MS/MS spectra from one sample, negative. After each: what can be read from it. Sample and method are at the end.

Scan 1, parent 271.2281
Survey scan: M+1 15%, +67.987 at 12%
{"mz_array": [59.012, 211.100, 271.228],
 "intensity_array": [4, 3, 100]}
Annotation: Ion formula probably C16H31O3-. A better scan would help confirm this. Observed at 28 s. Energy setting: 21.5.

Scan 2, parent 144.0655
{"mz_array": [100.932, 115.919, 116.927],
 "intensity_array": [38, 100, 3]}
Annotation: Likely inorganic or metal-containing ion. The spectrum may be mixed. Observed at 28 s. Energy setting: 21.5.

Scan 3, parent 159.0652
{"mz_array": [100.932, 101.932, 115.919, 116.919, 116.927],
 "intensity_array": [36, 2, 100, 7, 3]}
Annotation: Likely inorganic or metal-containing ion. The spectrum may be mixed. Observed at 29 s. Energy setting: 21.5.

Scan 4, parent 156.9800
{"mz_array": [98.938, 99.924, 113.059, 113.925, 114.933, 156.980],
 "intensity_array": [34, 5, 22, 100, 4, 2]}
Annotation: Likely inorganic or metal-containing ion. Observed at 29 s. Energy setting: 21.5.

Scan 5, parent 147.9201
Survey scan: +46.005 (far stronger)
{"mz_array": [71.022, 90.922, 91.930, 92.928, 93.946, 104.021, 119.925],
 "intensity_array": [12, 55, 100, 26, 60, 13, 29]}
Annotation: Likely inorganic or metal-containing ion. Observed at 29 s. Energy setting: 21.5.

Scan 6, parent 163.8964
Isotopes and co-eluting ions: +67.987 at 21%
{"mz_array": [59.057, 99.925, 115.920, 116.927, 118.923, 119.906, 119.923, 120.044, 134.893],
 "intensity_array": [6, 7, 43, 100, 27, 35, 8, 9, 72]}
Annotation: Likely inorganic or metal-containing ion. Observed at 30 s. Energy setting: 21.5.

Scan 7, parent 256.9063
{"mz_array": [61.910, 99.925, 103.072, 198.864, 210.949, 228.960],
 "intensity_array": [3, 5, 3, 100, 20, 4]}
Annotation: Likely inorganic or metal-containing ion. A better scan would help confirm this. Observed at 30 s. Energy setting: 21.5.

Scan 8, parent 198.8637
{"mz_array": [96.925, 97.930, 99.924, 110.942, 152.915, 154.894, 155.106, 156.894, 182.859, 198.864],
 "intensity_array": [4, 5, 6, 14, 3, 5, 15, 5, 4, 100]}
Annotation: Likely inorganic or metal-containing ion. The spectrum may be mixed. Observed at 30 s. Energy setting: 21.5.

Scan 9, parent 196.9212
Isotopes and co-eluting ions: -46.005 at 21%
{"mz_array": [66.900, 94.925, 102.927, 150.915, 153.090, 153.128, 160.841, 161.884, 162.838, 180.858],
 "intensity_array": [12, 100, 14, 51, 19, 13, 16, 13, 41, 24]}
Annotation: Likely inorganic or metal-containing ion. Observed at 30 s. Energy setting: 21.5.

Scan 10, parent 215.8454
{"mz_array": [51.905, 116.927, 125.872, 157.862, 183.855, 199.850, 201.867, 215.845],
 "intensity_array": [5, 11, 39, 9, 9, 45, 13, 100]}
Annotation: Likely inorganic or metal-containing ion. Observed at 30 s. Energy setting: 21.5.

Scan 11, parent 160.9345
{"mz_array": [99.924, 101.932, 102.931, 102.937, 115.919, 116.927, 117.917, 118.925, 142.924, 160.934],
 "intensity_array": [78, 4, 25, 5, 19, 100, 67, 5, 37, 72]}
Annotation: Likely inorganic or metal-containing ion. The spectrum may be mixed. Observed at 30 s. Energy setting: 21.5.

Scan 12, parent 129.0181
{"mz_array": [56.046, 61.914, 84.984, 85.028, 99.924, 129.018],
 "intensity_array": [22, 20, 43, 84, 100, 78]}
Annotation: Likely inorganic or metal-containing ion. The spectrum may be mixed. Observed at 31 s. Energy setting: 21.5.

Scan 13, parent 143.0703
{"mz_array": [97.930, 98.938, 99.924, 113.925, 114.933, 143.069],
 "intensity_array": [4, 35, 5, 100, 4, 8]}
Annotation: Likely inorganic or metal-containing ion. The spectrum may be mixed. Observed at 31 s. Energy setting: 21.5.

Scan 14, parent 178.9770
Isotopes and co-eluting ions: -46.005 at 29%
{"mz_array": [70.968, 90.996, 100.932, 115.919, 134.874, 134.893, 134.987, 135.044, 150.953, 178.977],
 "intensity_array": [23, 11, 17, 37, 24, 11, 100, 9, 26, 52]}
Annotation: Likely inorganic or metal-containing ion. Observed at 32 s. Energy setting: 21.5.

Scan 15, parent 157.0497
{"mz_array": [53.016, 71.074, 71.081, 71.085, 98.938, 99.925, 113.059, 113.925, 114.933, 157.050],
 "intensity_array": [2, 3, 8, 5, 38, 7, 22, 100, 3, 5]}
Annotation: Likely inorganic or metal-containing ion. The spectrum may be mixed. Observed at 32 s. Energy setting: 21.5.

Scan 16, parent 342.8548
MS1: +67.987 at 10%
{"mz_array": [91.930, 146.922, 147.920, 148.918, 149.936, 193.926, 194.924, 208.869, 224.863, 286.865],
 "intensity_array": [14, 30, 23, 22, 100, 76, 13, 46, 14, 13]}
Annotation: Likely inorganic or metal-containing ion. Observed at 32 s. Energy setting: 21.5.

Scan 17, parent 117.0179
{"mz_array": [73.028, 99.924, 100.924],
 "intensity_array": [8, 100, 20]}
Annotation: Likely inorganic or metal-containing ion. The spectrum may be mixed. Observed at 33 s. Energy setting: 21.5.

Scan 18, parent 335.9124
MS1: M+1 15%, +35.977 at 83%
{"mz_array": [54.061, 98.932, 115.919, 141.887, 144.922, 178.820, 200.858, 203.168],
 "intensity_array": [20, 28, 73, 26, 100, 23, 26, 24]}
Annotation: Likely inorganic or metal-containing ion. Observed at 33 s. Energy setting: 21.5.

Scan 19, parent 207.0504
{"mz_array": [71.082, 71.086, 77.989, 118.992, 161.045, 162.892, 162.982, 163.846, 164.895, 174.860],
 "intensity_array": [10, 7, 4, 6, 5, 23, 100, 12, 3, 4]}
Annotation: Likely inorganic or metal-containing ion. The spectrum may be mixed. Observed at 33 s. Energy setting: 21.5.

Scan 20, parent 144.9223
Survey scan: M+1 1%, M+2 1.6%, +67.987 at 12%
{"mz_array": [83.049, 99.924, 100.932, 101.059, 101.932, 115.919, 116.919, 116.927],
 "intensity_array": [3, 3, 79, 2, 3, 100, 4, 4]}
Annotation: Likely inorganic or metal-containing ion. Observed at 34 s. Energy setting: 21.5.

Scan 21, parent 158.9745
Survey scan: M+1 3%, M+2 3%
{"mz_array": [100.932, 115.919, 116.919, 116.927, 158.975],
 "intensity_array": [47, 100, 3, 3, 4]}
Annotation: Likely inorganic or metal-containing ion. Observed at 34 s. Energy setting: 21.5.

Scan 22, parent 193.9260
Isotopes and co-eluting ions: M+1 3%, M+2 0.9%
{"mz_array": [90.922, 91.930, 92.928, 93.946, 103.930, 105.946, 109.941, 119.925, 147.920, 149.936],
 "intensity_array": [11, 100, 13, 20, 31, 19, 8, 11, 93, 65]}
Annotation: Likely inorganic or metal-containing ion. Observed at 35 s. Energy setting: 21.5.

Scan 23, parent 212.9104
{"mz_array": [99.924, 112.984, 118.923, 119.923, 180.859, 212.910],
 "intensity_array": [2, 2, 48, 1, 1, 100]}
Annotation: Likely inorganic or metal-containing ion. Observed at 35 s. Energy setting: 21.5.

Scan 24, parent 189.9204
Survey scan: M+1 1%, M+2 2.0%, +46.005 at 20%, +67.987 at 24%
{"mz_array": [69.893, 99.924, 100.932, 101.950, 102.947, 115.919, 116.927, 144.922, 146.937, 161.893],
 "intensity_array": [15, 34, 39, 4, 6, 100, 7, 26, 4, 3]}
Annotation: Likely inorganic or metal-containing ion. Observed at 35 s. Energy setting: 21.5.

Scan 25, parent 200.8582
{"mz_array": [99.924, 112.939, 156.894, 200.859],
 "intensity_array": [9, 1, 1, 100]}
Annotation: Likely inorganic or metal-containing ion. Observed at 35 s. Energy setting: 21.5.

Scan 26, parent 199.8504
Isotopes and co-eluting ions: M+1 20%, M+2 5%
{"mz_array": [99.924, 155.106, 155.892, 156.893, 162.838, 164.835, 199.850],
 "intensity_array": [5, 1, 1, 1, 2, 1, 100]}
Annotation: Likely inorganic or metal-containing ion. Observed at 35 s. Energy setting: 21.5.

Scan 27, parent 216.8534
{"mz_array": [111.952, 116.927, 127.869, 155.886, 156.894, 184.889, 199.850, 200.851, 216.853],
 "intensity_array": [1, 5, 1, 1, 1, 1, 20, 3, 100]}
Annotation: Likely inorganic or metal-containing ion. Observed at 35 s. Energy setting: 21.5.

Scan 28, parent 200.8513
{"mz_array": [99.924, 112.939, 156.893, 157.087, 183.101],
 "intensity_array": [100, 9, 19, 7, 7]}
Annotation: Likely inorganic or metal-containing ion. A better scan would help confirm this. The spectrum may be mixed. Observed at 35 s. Energy setting: 21.5.

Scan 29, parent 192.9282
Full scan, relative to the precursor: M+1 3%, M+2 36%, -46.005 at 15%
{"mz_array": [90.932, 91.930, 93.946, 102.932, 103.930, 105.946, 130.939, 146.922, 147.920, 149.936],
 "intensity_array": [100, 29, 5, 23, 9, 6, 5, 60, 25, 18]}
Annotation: Likely inorganic or metal-containing ion. Observed at 36 s. Energy setting: 21.5.

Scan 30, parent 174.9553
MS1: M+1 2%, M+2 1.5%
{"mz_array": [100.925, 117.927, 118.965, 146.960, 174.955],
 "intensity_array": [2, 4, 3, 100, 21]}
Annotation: Likely inorganic or metal-containing ion. Observed at 36 s. Energy setting: 21.5.

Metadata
Organism or sample type: Solanum lycopersicum
Acquired on: Thermo Q Exactive Plus Orbitrap
Preparation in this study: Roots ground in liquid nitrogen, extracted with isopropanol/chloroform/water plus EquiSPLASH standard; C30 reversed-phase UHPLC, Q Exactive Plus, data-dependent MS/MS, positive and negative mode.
Strain: Moneymaker
Method: C30 reversed phase, negative mode
Extract: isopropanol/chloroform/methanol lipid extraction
Treatment: control (no waterlogging)
Material: roots
Dataset: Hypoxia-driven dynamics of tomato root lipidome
